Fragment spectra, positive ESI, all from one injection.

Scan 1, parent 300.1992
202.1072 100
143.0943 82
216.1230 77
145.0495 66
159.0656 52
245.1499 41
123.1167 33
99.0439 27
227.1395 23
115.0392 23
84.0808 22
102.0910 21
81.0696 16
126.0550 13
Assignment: Fragments with one fitting formula: 84.0808 C5H10N+. Often a marker: 84.0808 (lysine or pipecolate immonium); isomers are possible. Eluted at 170 s.

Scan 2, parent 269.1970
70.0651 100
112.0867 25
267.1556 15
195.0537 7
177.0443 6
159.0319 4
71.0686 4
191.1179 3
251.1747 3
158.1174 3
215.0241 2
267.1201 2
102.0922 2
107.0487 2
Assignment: Fragments with one fitting formula: 70.0651 C4H8N+. Often a marker: 70.0651 (proline immonium); isomers are possible. Ranked ion formulas (unconfirmed): C13H25N4O2+ (54% of fragment height). Eluted at 171 s.

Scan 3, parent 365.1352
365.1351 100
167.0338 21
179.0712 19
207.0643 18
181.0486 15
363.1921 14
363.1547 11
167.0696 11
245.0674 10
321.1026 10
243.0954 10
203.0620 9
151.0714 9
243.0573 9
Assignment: The ion is C20H22NaO5+. This ion alone may not settle the call. Eluted at 172 s.

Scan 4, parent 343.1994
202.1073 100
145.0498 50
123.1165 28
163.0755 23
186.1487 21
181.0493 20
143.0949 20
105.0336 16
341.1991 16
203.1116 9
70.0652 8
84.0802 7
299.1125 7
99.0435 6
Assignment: Fragments with one fitting formula: 84.0802 C5H10N+, 70.0652 C4H8N+. Eluted at 172 s.

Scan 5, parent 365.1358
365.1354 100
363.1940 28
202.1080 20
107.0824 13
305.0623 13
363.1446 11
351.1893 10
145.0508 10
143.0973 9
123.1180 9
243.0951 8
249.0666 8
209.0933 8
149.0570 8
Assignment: Tentative composition C20H22NaO5+. This ion alone may not settle the call. Eluted at 175 s.

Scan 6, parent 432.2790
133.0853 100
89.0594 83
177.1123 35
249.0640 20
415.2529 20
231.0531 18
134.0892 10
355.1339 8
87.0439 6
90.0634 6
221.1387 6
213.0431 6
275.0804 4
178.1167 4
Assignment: Likely Nonaethylene glycol, OCCOCCOCCOCCOCCOCCOCCOCCOCCO (C18H38O10, [M+NH4]+). Class: Organooxygen compounds. Confidence 0.84. Eluted at 178 s.
Peak assignments: 87.0439: C4H7O2+; 89.0594: C4H9O2+ (piece *CCOCCO); 133.0853: C6H13O3+ (piece *CCOCCOCCO); 177.1123: C8H17O4+ (piece *CCOCCOCCOCCO); 221.1387: C10H21O5+ (piece *CCOCCOCCOCCOCCO); 415.2529: C18H39O10+ loss of NH3
Possible structures for C18H38O10 [M+NH4]+ (probability): Nonaethylene glycol, OCCOCCOCCOCCOCCOCCOCCOCCOCCO: 84%; other: 16%

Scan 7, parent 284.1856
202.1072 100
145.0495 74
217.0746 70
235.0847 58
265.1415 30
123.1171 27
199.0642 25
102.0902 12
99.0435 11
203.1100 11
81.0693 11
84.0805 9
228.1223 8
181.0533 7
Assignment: Tentative composition C15H26NO4+. This ion alone may not settle the call. Confidence 0.51. Eluted at 183 s.
Peak assignments: 81.0693: C6H9+; 84.0805: C5H10N+; 99.0435: C5H7O2+ loss of C10H19NO2; 102.0902: C5H12NO+ loss of C10H14O3; 123.1171: C9H15+ loss of C6H11NO4; 145.0495: C6H9O4+ loss of C9H17N; 202.1072: C9H16NO4+ loss of C6H10; 228.1223: C11H18NO4+ loss of C4H8

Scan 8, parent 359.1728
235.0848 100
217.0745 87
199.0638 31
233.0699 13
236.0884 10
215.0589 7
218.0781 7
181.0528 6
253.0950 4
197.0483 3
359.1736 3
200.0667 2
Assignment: Ranked ion formulas (unconfirmed): C18H23N4O4+ (98% of fragment height). Eluted at 184 s.

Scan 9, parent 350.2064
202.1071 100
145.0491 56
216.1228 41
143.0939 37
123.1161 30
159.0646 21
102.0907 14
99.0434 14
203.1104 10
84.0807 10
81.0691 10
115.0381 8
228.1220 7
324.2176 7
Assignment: Tentative composition C18H28N3O4+. The call may need more than this one scan. Confidence 0.60. Eluted at 191 s.
Peak assignments: 81.0691: C6H9+; 84.0807: C5H10N+; 99.0434: C5H7O2+; 102.0907: C5H12NO+; 115.0381: C5H7O3+; 123.1161: C9H15+; 145.0491: C6H9O4+; 159.0646: C7H11O4+ loss of C11H17N3; 202.1071: C9H16NO4+ loss of C9H12N2; 216.1228: C10H18NO4+ loss of C8H10N2; 228.1220: C11H18NO4+ loss of C7H10N2

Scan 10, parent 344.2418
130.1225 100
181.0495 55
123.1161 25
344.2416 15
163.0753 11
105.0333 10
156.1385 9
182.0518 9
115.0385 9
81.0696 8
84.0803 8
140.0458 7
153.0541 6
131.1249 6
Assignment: Tentative composition C18H34NO5+. The call may need more than this one scan. Confidence 0.53. Eluted at 196 s.
Peak assignments: 81.0696: C6H9+; 105.0333: C7H5O+; 115.0385: C5H7O3+; 123.1161: C9H15+; 153.0541: C8H9O3+ loss of C10H25NO2; 156.1385: C9H18NO+ loss of C9H16O4; 163.0753: C10H11O2+ loss of C8H23NO3; 181.0495: C9H9O4+ loss of C9H25NO; 344.2416: precursor

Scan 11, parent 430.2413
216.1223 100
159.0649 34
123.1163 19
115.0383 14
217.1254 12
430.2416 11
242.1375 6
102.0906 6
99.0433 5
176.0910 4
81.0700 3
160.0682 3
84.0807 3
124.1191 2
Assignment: Likely COC(=O)CCC(=O)OCCN1C(C)(C)CC(OC(=O)CCC(=O)OC)CC1(C)C (C21H35NO8, [M+H]+). Class: Carboxylic acids and derivatives. Confidence 0.78. Eluted at 204 s.
Peak assignments: 99.0433: C5H7O2+; 102.0906: C5H12NO+; 115.0383: C5H7O3+ (piece *C(=O)CCC(=O)OC); 123.1163: C9H15+; 159.0649: C7H11O4+ (piece *CCOC(=O)CCC(=O)OC); 216.1223: C10H18NO4+; 242.1375: C12H20NO4+ loss of C9H16O4; 430.2416: precursor
Possible structures for C21H35NO8 [M+H]+ (probability): COC(=O)CCC(=O)OCCN1C(C)(C)CC(OC(=O)CCC(=O)OC)CC1(C)C: 78%; other: 22%

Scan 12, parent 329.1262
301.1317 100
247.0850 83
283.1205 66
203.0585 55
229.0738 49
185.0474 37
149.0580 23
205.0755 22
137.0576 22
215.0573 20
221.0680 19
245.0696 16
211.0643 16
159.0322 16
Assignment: Neutral losses: CO to 301.1317, CH2O2 to 283.1205. Ranked ion formulas (unconfirmed): C16H17N4O4+ (100% of fragment height). Top candidate: [M+H]+ of C16H16N4O4. Assuming C16H17N4O4+: peaks explained: 301.1317 C15H17N4O3+, 283.1205 C15H15N4O2+, 229.0738 C11H9N4O2+, 221.0680 C9H9N4O3+, 215.0573 C10H7N4O2+, 205.0755 C14H9N2+, 185.0474 C9H5N4O+, 137.0576 C3H9N2O4+. Eluted at 205 s.

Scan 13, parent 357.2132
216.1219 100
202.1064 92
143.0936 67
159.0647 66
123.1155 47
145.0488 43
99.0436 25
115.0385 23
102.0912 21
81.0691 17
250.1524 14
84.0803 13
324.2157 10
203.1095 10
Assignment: Reads as magnesium adduct ion (MgC17H34N2O2Cl+). Confidence 0.51. Eluted at 209 s.

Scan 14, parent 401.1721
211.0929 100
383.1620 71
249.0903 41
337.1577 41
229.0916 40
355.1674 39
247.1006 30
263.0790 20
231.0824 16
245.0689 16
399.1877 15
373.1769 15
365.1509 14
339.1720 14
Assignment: Neutral losses: H2O to 383.1620, CO to 373.1769, CH2O2 to 355.1674, CH2O2 + H2O to 337.1577. Eluted at 213 s.

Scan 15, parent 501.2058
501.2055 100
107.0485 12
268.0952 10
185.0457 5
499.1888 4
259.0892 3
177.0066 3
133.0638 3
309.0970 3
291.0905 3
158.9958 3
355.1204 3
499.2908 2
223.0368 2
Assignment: Ion C25H34NaO9+, likely [M+Na]+ of C25H34O9; structure open. A better scan would help confirm this. Confidence 0.82. Eluted at 217 s.
Peak assignments: 185.0457: C8H9O5+; 501.2055: precursor
Possible structures for C25H34O9 [M+Na]+ (probability): OCC1OC(OC(CCc2ccc(O)cc2)CC(O)CCc2ccc(O)cc2)C(O)C(O)C1O: 41%; other: 59%

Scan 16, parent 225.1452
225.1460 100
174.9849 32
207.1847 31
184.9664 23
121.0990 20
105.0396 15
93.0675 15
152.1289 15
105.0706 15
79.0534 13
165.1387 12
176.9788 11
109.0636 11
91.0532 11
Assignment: Fragments with one fitting formula: 105.0706 C8H9+. Eluted at 218 s.

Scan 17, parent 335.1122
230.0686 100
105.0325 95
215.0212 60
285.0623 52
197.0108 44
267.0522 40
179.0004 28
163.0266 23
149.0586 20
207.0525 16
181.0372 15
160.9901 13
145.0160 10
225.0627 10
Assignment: Likely metal adduct ion. Confidence 0.52. Eluted at 223 s.

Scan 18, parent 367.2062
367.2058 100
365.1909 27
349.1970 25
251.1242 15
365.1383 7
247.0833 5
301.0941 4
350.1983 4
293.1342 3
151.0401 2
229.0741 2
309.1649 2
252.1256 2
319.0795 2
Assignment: Neutral losses: H2O to 349.1970. Eluted at 226 s.

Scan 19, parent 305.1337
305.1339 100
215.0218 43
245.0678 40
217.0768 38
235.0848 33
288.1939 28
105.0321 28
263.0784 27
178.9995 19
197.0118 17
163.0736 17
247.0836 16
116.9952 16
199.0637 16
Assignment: Tentative composition C15H22NaO5+. A better scan would help confirm this. Some main peaks are unassigned, so the spectrum may be mixed. Eluted at 229 s.

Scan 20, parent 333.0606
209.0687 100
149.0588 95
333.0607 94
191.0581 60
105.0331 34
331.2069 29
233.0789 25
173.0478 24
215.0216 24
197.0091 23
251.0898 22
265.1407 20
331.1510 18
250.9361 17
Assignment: Likely Sulfadimethoxine, COc1cc(NS(=O)(=O)c2ccc(N)cc2)nc(OC)n1 (C12H14N4O4S, [M+Na]+). Class: Benzene and substituted derivatives. This ion alone may not settle the call. Confidence 0.73. Eluted at 232 s.
Peak assignments: 251.0898: C12H12N4NaO+ loss of H2O3S; 333.0607: precursor

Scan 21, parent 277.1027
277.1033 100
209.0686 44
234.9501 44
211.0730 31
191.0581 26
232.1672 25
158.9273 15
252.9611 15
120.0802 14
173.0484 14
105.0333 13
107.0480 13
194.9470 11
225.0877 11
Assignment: Likely inorganic or metal-containing ion. A better scan would help confirm this. Confidence 0.67. Eluted at 233 s.

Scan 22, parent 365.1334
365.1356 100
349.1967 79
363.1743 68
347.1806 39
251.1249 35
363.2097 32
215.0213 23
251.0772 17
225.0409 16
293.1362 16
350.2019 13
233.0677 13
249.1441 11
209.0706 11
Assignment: Tentative composition C20H22NaO5+. This ion alone may not settle the call. Eluted at 235 s.

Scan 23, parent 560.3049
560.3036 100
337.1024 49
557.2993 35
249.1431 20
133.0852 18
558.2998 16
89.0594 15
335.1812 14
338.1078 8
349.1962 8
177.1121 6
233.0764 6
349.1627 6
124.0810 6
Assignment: Fragments with one fitting formula: 89.0594 C4H9O2+. Often a marker: 89.0594 (polyethylene glycol unit); isomers are possible. Eluted at 240 s.

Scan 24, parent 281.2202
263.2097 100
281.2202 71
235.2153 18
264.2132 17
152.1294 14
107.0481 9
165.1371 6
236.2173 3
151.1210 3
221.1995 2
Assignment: Tentative composition C16H29N2O2+. Confidence 0.50. Eluted at 244 s.
Peak assignments: 107.0481: C7H7O+ loss of C9H22N2O; 165.1371: C10H17N2+ loss of C6H12O2; 235.2153: C15H27N2+ loss of CH2O2; 263.2097: C16H27N2O+ loss of H2O; 281.2202: precursor

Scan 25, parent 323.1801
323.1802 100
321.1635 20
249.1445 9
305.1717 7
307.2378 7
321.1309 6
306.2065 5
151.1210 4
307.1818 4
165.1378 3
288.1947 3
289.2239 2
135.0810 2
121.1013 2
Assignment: Tentative composition C16H28NaO5+. A better scan would help confirm this. Eluted at 245 s.

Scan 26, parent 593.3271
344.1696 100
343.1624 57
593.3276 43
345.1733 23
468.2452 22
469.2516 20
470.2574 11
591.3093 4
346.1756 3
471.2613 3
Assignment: Tentative composition C33H45N4O6+. A better scan would help confirm this. Confidence 0.80. Eluted at 245 s.
Peak assignments: 468.2452: C26H34N3O5+ loss of C7H11NO; 469.2516: C30H33N2O3+ loss of C3H12N2O3; 470.2574: C27H36NO6+ loss of C6H9N3; 593.3276: precursor
Possible structures for C33H44N4O6 [M+H]+ (probability): CCC1=C(C)C(=O)NC1CC1=NC(=Cc2[nH]c(CC3NC(=O)C(CC)C3C)c(C)c2CCC(=O)O)C(CCC(=O)O)=C1C (in silico): 9%; CCC=C(C)C(Cc1[nH]c(C=C2N=C(CC3NC(=O)C(C)=C3CC)C(C)=C2CCC(=O)O)c(CCC(=O)O)c1C)NC=O: 3%; other: 88%

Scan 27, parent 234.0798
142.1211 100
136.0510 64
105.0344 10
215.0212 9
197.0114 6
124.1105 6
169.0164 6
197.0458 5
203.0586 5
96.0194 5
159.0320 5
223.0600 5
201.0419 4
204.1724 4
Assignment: Ranked ion formulas (unconfirmed): C9H16NO4S+ (51% of fragment height). Eluted at 258 s.

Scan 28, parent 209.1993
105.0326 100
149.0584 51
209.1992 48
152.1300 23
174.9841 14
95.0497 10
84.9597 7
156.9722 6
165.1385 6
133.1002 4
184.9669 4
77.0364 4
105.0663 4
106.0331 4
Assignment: Tentative composition C13H25N2+. A better scan would help confirm this. Some main peaks are unassigned, so the spectrum may be mixed. Eluted at 264 s.

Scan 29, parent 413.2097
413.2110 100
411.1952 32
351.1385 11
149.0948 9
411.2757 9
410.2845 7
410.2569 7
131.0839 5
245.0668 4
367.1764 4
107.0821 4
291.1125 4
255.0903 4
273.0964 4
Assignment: Ranked ion formulas (unconfirmed): C23H29N2O5+ (64% of fragment height). Eluted at 264 s.

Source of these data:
Species: Homo sapiens
MS platform: impact
Material: feces
Extract: methanol-water (1:1)
Clinical group: healthy
Method: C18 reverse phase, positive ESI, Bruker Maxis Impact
Dataset: SEED Grants - - Fecal
Tags: GNPS, SEED Grants, Metabolomics, Fecal
MassIVE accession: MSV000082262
